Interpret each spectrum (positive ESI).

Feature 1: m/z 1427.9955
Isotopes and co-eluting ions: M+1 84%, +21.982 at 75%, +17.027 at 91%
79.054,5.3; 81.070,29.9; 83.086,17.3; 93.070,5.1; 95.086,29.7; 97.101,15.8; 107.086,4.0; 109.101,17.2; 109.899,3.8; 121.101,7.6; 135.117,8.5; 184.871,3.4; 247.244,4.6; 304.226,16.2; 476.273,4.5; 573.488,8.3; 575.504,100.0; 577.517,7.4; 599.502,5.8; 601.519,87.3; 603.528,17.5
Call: Ion formula C79H145O17P2+; adduct and structure open. Some main peaks are unassigned, so the spectrum may be mixed. Eluted at 572 s. Energy setting: 30.

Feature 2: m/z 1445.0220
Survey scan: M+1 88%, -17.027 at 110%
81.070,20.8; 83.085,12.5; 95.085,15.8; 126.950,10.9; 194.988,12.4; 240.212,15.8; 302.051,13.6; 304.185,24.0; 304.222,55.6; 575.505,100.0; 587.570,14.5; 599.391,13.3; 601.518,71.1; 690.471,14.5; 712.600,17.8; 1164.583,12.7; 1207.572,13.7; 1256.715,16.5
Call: Best ion formula, uncertain: C79H148NO17P2+. Some main peaks are unassigned, so the spectrum may be mixed. Eluted at 572 s. Energy setting: 30.

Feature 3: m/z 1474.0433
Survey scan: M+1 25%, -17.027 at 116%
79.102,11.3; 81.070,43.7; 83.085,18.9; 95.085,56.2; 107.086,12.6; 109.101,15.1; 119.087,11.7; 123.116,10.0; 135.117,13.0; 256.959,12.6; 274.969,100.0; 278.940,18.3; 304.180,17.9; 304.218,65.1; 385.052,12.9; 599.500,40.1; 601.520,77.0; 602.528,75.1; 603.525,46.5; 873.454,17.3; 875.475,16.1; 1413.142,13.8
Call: Low-mass fragments fit 135.117 C10H15+, 123.116 C9H15+, 109.101 C8H13+, 107.086 C8H11+, 95.085 C7H11+, 83.085 C6H11+, 81.070 C6H9+. Eluted at 573 s. Energy setting: 30.

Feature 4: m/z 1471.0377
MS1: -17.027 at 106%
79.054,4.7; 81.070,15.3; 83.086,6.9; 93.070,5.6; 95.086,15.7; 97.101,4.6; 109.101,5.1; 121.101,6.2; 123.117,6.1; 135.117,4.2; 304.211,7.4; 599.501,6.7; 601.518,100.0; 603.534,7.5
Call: Ion formula C81H150NO17P2+; adduct and structure open. Some main peaks are unassigned, so the spectrum may be mixed. Eluted at 574 s. Energy setting: 30.

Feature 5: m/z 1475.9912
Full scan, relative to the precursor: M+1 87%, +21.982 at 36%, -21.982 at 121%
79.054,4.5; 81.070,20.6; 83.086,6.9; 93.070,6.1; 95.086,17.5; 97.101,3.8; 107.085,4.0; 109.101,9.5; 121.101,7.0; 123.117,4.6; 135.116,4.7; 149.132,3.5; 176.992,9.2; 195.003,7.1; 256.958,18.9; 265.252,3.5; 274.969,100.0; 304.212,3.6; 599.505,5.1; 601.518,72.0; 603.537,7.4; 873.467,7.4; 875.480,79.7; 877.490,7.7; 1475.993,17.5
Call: Best ion formula, uncertain: C81H146NaO17P2+. Likely class: Glycerophospholipids. Estimated probability 0.71. Eluted at 574 s. Energy setting: 30.
Fragment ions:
  79.054: C6H7+
  81.070: C6H9+
  83.086: C6H11+
  93.070: C7H9+
  95.086: C7H11+
  109.101: C8H13+
  121.101: C9H13+
  123.117: C9H15+
  135.116: C10H15+
  176.992: C3H7NaO5P+
  195.003: C3H9NaO6P+
  256.958: C3H8NaO8P2+
  274.969: C3H10NaO9P2+
  1475.993: precursor

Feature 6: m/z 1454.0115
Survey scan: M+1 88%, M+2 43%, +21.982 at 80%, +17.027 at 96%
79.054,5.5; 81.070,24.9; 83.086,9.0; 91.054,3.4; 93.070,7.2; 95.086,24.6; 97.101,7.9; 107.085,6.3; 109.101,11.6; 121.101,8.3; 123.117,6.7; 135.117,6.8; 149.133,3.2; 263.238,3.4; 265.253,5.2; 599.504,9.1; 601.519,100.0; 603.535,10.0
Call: Ion formula C81H147O17P2+; adduct and structure open. Some main peaks are unassigned, so the spectrum may be mixed. Eluted at 575 s. Energy setting: 30.

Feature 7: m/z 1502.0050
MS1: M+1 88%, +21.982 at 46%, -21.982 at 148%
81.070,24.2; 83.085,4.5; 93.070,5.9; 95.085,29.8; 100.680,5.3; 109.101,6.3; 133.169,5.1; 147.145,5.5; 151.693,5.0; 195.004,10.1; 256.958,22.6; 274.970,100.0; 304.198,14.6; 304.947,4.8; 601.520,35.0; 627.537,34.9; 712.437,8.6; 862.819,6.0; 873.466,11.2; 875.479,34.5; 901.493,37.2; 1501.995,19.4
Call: A weak lead: CL 74:7, C83H148O17P2, [M+Na]+. Another ion of the same compound would help confirm this. Estimated probability 0.69. Eluted at 575 s. Energy setting: 30.
Fragment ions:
  81.070: C6H9+
  83.085: C6H11+
  93.070: C7H9+
  95.085: C7H11+
  109.101: C8H13+
  195.004: C3H9NaO6P+
  256.958: C3H8NaO8P2+
  274.970: C3H10NaO9P2+
  1501.995: precursor

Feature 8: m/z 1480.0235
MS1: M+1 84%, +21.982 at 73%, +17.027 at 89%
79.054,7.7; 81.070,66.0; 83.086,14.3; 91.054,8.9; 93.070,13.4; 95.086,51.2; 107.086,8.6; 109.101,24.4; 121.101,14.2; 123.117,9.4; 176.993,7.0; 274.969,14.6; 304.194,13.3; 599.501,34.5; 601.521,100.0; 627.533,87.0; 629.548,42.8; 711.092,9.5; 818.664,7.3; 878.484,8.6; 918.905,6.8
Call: Best ion formula, uncertain: C83H149O17P2+. Some main peaks are unassigned, so the spectrum may be mixed. Eluted at 576 s. Energy setting: 30.

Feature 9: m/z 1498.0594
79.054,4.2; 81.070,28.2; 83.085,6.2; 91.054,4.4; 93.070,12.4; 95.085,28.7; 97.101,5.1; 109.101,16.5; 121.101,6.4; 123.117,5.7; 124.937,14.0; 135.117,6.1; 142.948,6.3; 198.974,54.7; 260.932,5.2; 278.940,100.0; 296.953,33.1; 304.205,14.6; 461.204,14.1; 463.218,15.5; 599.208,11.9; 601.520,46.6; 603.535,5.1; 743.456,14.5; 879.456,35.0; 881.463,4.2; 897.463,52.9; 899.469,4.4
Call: Best ion formula, uncertain: C83H152NO17P2+. What was isolated is the M+1 isotope of that ion. Estimated probability 0.73. The spectrum may be mixed. Eluted at 577 s. Energy setting: 30.

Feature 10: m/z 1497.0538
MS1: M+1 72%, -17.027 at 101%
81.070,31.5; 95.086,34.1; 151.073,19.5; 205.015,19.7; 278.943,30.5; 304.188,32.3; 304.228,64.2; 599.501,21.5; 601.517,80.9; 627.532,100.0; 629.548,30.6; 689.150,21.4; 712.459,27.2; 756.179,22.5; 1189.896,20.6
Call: Best ion formula, uncertain: C83H152NO17P2+. Some main peaks are unassigned, so the spectrum may be mixed. Eluted at 577 s. Energy setting: 30.

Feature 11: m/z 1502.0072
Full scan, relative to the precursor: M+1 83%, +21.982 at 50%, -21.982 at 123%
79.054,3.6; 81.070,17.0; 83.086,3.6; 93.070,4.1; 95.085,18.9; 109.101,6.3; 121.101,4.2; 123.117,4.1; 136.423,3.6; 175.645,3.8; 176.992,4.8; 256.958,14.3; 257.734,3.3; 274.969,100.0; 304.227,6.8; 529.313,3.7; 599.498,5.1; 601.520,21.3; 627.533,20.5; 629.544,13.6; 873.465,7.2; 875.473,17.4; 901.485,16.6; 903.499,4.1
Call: A weak lead: CL 74:7, C83H148O17P2, [M+Na]+. Another ion of the same compound would help confirm this. Estimated probability 0.69. Eluted at 577 s. Energy setting: 30.
Fragment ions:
  81.070: C6H9+
  93.070: C7H9+
  95.085: C7H11+
  109.101: C8H13+
  121.101: C9H13+
  123.117: C9H15+
  176.992: C3H7NaO5P+
  256.958: C3H8NaO8P2+
  274.969: C3H10NaO9P2+

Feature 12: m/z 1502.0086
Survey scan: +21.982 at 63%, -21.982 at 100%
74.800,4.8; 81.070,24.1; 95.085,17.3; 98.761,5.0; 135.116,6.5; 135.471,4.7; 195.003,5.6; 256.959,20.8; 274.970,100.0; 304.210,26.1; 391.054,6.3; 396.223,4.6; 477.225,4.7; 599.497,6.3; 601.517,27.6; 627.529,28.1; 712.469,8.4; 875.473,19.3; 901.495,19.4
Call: A weak lead: CL 74:7, C83H148O17P2, [M+Na]+. Another ion of the same compound would help confirm this. Estimated probability 0.69. Eluted at 579 s. Energy setting: 30.
Fragment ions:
  81.070: C6H9+
  95.085: C7H11+
  135.116: C10H15+
  195.003: C3H9NaO6P+
  256.959: C3H8NaO8P2+
  274.970: C3H10NaO9P2+

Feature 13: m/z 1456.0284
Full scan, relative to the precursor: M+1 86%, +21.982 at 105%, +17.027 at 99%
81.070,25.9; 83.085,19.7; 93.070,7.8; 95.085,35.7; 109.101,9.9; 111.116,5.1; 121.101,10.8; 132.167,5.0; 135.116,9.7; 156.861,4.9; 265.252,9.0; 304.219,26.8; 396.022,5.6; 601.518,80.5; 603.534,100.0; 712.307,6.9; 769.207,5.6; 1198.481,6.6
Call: Ion formula C81H149O17P2+; adduct and structure open. Some main peaks are unassigned, so the spectrum may be mixed. Eluted at 591 s. Energy setting: 30.

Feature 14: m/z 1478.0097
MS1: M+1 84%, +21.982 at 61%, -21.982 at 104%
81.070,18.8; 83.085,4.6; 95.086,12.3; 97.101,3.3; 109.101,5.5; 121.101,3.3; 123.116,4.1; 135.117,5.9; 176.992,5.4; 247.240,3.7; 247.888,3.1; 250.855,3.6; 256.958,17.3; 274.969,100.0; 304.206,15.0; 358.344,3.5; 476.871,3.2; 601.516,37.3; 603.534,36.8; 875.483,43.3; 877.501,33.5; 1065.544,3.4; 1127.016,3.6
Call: Best ion formula, uncertain: C81H148NaO17P2+. Likely class: Glycerophospholipids. Estimated probability 0.77. Eluted at 592 s. Energy setting: 30.
Fragment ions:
  81.070: C6H9+
  83.085: C6H11+
  95.086: C7H11+
  109.101: C8H13+
  123.116: C9H15+
  135.117: C10H15+
  176.992: C3H7NaO5P+
  256.958: C3H8NaO8P2+
  274.969: C3H10NaO9P2+

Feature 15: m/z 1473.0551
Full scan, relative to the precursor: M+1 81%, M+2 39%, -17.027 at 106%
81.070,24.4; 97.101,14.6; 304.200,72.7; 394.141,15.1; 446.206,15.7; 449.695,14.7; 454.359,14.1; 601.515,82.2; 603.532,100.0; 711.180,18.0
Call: Best ion formula, uncertain: C81H152NO17P2+. Some main peaks are unassigned, so the spectrum may be mixed. Eluted at 593 s. Energy setting: 30.

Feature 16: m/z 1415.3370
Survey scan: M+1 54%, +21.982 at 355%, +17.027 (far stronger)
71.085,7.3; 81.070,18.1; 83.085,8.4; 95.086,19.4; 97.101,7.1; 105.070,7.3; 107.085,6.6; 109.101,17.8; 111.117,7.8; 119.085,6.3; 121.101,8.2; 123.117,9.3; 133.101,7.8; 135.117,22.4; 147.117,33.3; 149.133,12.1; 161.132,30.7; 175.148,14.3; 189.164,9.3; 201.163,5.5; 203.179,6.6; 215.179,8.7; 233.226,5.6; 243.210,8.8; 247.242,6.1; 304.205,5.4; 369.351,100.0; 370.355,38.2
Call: Low-mass fragments fit 161.132 C12H17+, 149.133 C11H17+, 147.117 C11H15+, 135.117 C10H15+, 133.101 C10H13+, 123.117 C9H15+, 121.101 C9H13+, 119.085 C9H11+, 111.117 C8H15+, 109.101 C8H13+, 107.085 C8H11+, 105.070 C8H9+, 97.101 C7H13+, 95.086 C7H11+, 83.085 C6H11+, 81.070 C6H9+, 71.085 C5H11+. Eluted at 695 s. Energy setting: 30.

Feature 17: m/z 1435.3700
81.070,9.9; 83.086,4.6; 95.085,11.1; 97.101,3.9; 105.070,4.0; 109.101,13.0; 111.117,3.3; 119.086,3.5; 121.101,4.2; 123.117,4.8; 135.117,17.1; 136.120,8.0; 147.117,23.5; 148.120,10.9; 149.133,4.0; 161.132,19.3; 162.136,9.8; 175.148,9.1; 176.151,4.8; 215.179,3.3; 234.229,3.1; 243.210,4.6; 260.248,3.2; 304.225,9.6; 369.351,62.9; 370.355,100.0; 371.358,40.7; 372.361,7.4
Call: Low-mass fragments fit 161.132 C12H17+, 147.117 C11H15+, 135.117 C10H15+, 109.101 C8H13+, 95.085 C7H11+, 81.070 C6H9+. Eluted at 695 s. Energy setting: 30.

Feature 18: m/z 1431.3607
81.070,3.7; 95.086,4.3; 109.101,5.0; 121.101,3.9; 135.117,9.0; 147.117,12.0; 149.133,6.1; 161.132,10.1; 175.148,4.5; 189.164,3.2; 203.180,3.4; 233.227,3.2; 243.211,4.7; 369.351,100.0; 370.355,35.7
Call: Low-mass fragments fit 161.132 C12H17+, 149.133 C11H17+, 147.117 C11H15+, 135.117 C10H15+. Eluted at 696 s. Energy setting: 30.

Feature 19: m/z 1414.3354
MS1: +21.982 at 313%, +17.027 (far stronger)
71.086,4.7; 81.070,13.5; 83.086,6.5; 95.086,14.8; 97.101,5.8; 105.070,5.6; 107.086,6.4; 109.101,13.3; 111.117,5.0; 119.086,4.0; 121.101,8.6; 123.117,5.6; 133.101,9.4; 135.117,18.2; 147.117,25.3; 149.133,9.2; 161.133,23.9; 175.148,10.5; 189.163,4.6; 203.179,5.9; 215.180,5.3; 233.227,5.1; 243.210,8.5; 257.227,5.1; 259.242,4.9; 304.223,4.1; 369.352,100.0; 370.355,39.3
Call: Low-mass fragments fit 161.133 C12H17+, 149.133 C11H17+, 147.117 C11H15+, 135.117 C10H15+, 133.101 C10H13+, 123.117 C9H15+, 121.101 C9H13+, 111.117 C8H15+, 109.101 C8H13+, 107.086 C8H11+, 105.070 C8H9+, 97.101 C7H13+, 95.086 C7H11+, 83.086 C6H11+, 81.070 C6H9+. Eluted at 697 s. Energy setting: 30.

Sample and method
Organism or sample type: Homo sapiens
MS platform: Thermo Q Exactive HF hybrid Orbitrap
Treatment: fatty acid supplementation
Mass range: highmz
Genotype: HADHA mutant
Material: iPSC-derived cardiomyocytes
Time: 6 days
Method: reversed phase C18, positive mode
Data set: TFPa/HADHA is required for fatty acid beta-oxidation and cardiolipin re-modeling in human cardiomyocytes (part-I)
